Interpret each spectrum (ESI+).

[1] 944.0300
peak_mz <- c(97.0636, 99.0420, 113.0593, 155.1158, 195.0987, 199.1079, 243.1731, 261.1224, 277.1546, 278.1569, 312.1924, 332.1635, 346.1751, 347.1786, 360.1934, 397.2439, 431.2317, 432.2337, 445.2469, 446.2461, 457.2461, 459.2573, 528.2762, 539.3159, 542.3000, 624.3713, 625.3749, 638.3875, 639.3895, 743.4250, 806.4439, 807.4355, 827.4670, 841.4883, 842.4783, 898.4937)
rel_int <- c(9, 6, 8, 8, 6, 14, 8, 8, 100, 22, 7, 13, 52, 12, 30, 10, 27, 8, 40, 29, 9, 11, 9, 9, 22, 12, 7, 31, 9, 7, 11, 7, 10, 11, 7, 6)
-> Low-mass fragments fit 113.0593 C6H9O2+. It comes off at 322 s.

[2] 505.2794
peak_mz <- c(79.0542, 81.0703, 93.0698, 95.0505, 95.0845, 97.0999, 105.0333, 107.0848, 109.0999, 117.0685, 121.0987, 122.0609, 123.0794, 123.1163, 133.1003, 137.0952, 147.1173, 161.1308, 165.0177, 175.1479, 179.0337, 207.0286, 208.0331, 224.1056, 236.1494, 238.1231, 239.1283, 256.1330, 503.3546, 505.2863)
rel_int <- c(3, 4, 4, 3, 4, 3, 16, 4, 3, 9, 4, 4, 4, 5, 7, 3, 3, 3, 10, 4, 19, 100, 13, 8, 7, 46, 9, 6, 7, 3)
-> Ion formula probably C28H41O8+. It comes off at 320 s.
Peak formulas, by exact mass: 95.0845 C7H11+; 105.0333 C7H5O+; 107.0848 C8H11+; 123.0794 C8H11O+; 123.1163 C9H15+; 133.1003 C10H13+; 165.0177 C8H5O4+; 175.1479 C13H19+; 179.0337 C9H7O4+; 207.0286 C10H7O5+

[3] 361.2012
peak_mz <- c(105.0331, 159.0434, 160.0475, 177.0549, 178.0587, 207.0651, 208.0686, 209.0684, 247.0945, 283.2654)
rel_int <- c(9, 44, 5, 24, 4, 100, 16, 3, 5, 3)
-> [M+H]+ of C21H28O5; best candidate, uncertain: COc1c(C)c2c(c(O)c1CC=C(C)CCCC(C)C(C)=O)C(=O)OC2. Class: Isocoumarans. It comes off at 300 s.
Peak formulas, by exact mass: 105.0331 C7H5O+; 159.0434 C10H7O2+; 177.0549 C10H9O3+; 207.0651 C11H11O4+
Possible structures for C21H28O5 [M+H]+ (probability): 0.61 COc1c(C)c2c(c(O)c1CC=C(C)CCCC(C)C(C)=O)C(=O)OC2; 0.12 COc1c(C)c2c(c(O)c1CC=C(C)CCC=C(C)CCO)C(=O)OC2; 0.27 not listed

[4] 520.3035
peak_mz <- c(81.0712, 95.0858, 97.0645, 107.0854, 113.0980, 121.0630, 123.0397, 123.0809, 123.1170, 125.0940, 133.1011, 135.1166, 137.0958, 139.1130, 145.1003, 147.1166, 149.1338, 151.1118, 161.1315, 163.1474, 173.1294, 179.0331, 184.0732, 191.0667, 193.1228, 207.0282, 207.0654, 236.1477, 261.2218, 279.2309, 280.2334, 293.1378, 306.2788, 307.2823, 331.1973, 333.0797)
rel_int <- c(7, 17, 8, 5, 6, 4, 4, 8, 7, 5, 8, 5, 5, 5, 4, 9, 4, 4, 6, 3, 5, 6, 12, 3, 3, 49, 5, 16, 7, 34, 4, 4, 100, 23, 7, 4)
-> Ion formula probably C25H47NO8P+. It comes off at 304 s.
Peak formulas, by exact mass: 95.0858 C7H11+; 97.0645 C6H9O+; 107.0854 C8H11+; 123.0809 C8H11O+; 123.1170 C9H15+; 133.1011 C10H13+; 135.1166 C10H15+; 137.0958 C9H13O+; 145.1003 C11H13+; 147.1166 C11H15+; 161.1315 C12H17+; 179.0331 C9H7O4+; 184.0732 C5H15NO4P+; 207.0282 C10H7O5+; 207.0654 C11H11O4+; 236.1477 C10H22NO5+; 279.2309 C18H31O2+; 306.2788 C20H36NO+
Possible structures (probability): 0.34 CCCCCC=CCC=CCCCCCCCC(=O)NCCOP(=O)(O)OCC(O)COC(C)=O as [M+H]+; 0.17 CC(CCC(=O)OCOP(=O)(O)O)C1CCC2C3C(O)CC4CC(O)CCC4(C)C3CCC12C as [M+NH4]+; 0.14 CC(CCC(=O)O)C1CCC2C3C(O)CC4CC(OCOP(=O)(O)O)CCC4(C)C3CCC12C as [M+NH4]+; 0.06 CC(CCC(=O)O)C1CCC2C3C(OCOP(=O)(O)O)CC4CC(O)CCC4(C)C3CCC12C as [M+NH4]+; 0.29 not listed

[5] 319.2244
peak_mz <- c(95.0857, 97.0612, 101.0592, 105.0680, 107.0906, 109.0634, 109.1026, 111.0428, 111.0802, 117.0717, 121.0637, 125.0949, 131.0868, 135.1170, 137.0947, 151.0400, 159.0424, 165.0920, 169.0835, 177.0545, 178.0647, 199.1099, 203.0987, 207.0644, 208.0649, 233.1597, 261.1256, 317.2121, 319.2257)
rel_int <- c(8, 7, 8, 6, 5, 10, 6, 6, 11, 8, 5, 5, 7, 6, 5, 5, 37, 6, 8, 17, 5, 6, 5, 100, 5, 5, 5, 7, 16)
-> Ion formula C18H32NaO3+; adduct and structure open. Another ion of the same compound would help confirm this. Some main peaks are unassigned, so the spectrum may be mixed. It comes off at 323 s.

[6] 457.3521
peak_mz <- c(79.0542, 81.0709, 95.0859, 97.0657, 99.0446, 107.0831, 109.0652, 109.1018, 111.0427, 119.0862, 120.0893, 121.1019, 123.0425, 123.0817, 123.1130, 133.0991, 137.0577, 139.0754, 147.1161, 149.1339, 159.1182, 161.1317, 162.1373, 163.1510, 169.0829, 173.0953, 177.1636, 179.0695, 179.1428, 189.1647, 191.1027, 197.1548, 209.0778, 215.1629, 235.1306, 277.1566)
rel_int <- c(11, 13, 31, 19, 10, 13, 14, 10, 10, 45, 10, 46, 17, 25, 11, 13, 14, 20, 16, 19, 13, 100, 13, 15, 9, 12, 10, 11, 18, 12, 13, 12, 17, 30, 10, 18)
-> Ion formula probably C26H49O6+. It comes off at 308 s.
Peak formulas, by exact mass: 79.0542 C6H7+; 95.0859 C7H11+; 99.0446 C5H7O2+; 109.0652 C7H9O+; 109.1018 C8H13+; 119.0862 C9H11+; 139.0754 C8H11O2+; 147.1161 C11H15+; 161.1317 C12H17+; 173.0953 C12H13O+; 177.1636 C13H21+; 179.0695 C10H11O3+; 179.1428 C12H19O+; 215.1629 C12H23O3+
Possible structures for C26H48O6 [M+H]+ (probability): 0.10 CCCCCCCCCCCC(O)CCCC(O)CC(O)CC1CC2CC(CC(=O)O2)O1; 0.90 not listed

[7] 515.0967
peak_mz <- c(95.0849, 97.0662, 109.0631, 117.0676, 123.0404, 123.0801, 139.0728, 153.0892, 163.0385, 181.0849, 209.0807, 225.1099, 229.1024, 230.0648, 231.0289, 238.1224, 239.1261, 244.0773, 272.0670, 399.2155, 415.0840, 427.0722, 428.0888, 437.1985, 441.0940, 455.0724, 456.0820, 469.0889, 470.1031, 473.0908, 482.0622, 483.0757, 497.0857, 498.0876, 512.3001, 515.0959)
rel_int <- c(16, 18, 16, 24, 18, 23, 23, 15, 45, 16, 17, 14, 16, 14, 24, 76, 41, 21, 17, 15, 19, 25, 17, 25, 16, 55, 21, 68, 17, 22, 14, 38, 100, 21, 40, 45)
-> Ion C28H19O10+, likely [M+H]+ of C28H18O10; structure open. It comes off at 293 s.

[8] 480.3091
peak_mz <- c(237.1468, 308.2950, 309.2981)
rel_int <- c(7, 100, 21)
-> Ion formula C23H47NO7P+; adduct and structure open. It comes off at 307 s.

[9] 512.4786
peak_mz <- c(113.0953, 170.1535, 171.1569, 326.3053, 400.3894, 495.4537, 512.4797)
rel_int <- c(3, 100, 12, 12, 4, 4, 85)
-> Ion formula probably C30H62N3O3+. It comes off at 304 s.
Peak formulas, by exact mass: 170.1535 C10H20NO+; 326.3053 C20H40NO2+; 512.4797 precursor

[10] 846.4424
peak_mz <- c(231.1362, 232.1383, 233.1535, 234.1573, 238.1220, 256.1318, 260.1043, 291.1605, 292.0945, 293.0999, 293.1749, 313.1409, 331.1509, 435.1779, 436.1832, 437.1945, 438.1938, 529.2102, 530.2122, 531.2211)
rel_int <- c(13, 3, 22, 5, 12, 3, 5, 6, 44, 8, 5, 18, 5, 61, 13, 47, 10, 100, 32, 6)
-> Ion formula probably C48H64NO12+. Another ion of the same compound would help confirm this. It comes off at 296 s.

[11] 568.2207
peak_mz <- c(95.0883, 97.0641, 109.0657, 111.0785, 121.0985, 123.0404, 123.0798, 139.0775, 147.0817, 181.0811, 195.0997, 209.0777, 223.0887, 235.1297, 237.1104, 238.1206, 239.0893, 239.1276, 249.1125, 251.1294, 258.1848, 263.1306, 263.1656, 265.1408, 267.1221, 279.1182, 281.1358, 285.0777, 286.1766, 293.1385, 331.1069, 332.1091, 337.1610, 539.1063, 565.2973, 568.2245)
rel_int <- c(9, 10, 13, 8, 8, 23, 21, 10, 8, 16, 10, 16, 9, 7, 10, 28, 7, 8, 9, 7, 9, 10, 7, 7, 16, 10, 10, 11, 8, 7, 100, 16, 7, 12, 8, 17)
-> Ion C34H31N3NaO4+, likely [M+Na]+ of C34H31N3O4; structure open. Another ion of the same compound would help confirm this. It comes off at 292 s.
Peak formulas, by exact mass: 97.0641 C6H9O+; 123.0798 C8H11O+; 209.0777 C9H14NaO4+; 235.1297 C12H20NaO3+; 237.1104 C11H15N3O3+•; 239.1276 C13H19O4+; 263.1306 C18H17NO+•; 267.1221 C15H18NNaO2+•; 285.0777 C19H11NO2+•; 331.1069 C20H15N2O3+; 568.2245 precursor

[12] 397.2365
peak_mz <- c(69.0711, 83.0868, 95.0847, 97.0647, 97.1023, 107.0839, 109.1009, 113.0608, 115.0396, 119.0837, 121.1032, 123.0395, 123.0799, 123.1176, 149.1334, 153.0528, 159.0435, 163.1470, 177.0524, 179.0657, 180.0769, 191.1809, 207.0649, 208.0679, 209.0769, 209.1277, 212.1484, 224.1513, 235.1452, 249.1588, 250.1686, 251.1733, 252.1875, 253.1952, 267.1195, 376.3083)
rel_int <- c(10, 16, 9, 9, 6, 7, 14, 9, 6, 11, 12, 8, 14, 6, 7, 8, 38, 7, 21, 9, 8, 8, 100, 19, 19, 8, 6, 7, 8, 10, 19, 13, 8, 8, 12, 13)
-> Ion formula probably C25H33O4+. It comes off at 325 s.
Peak formulas, by exact mass: 95.0847 C7H11+; 97.0647 C6H9O+; 109.1009 C8H13+; 115.0396 C5H7O3+; 123.0799 C8H11O+; 159.0435 C10H7O2+; 163.1470 C12H19+; 207.0649 C11H11O4+; 253.1952 C19H25+

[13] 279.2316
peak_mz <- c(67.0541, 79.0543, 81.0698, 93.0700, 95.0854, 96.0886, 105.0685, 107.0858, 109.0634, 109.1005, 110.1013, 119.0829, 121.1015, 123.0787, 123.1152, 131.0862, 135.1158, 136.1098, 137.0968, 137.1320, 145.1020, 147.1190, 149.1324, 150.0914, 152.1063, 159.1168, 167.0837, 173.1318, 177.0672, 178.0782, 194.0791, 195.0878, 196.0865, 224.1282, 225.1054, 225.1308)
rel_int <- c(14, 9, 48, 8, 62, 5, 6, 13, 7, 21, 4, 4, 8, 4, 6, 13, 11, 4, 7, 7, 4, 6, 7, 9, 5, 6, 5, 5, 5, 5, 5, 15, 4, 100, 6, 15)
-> Ion formula C18H31O2+; adduct and structure open. It comes off at 302 s.
Peak formulas, by exact mass: 67.0541 C5H7+; 79.0543 C6H7+; 81.0698 C6H9+; 93.0700 C7H9+; 95.0854 C7H11+; 107.0858 C8H11+; 109.1005 C8H13+; 121.1015 C9H13+; 131.0862 C10H11+; 135.1158 C10H15+; 137.1320 C10H17+; 149.1324 C11H17+

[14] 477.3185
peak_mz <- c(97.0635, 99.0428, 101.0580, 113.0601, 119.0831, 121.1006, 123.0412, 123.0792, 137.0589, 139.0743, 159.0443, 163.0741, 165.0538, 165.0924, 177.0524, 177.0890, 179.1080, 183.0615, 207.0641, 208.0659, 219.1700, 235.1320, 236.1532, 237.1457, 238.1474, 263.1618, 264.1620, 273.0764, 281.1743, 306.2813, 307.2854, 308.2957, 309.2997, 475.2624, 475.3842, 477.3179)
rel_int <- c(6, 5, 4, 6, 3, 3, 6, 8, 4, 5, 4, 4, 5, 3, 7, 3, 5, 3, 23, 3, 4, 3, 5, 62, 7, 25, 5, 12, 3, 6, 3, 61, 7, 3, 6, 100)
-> Ion formula probably C26H46NaO6+. It comes off at 314 s.
Peak formulas, by exact mass: 97.0635 C6H9O+; 99.0428 C5H7O2+; 113.0601 C6H9O2+; 121.1006 C9H13+; 123.0412 C5H8NaO2+; 123.0792 C8H11O+; 137.0589 C8H9O2+; 139.0743 C8H11O2+; 159.0443 C10H7O2+; 163.0741 C10H11O2+; 165.0538 C9H9O3+; 177.0524 C8H10NaO3+; 177.0890 C9H14NaO2+; 183.0615 C7H12NaO4+; 207.0641 C11H11O4+; 235.1320 C14H19O3+; 237.1457 C12H22NaO3+; 263.1618 C14H24NaO3+; 281.1743 C16H25O4+; 477.3179 precursor

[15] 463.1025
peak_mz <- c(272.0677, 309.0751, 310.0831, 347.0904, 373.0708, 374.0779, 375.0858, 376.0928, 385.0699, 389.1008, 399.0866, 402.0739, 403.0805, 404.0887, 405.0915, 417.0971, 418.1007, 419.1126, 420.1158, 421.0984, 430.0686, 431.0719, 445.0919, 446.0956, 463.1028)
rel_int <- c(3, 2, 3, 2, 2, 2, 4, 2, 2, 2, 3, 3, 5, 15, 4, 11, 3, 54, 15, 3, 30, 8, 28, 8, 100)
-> Ion C25H19O9+, likely [M+H]+ of C25H18O9; structure open. It comes off at 294 s.
Peak formulas, by exact mass: 309.0751 C18H13O5+; 375.0858 C22H15O6+ (loss of C3H4O3); 399.0866 C24H15O6+ (loss of CH2O2 + H2O); 403.0805 C23H15O7+ (loss of C2H4O2); 404.0887 C23H16O7+•; 417.0971 C24H17O7+ (loss of CH2O2); 419.1126 C24H19O7+ (loss of CO2); 430.0686 C24H14O8+•; 445.0919 C25H17O8+ (loss of H2O); 463.1028 precursor

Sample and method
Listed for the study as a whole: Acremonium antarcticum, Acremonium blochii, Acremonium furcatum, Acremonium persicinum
MS platform: impact HD
Preparation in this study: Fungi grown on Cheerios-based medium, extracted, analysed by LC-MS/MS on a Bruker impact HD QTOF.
Method: LC-MS/MS, Bruker impact HD
Medium: Cheerios-based medium
Project: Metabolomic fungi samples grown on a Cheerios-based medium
Tags: Metabolomic, fungi, Microbes, Cheerios
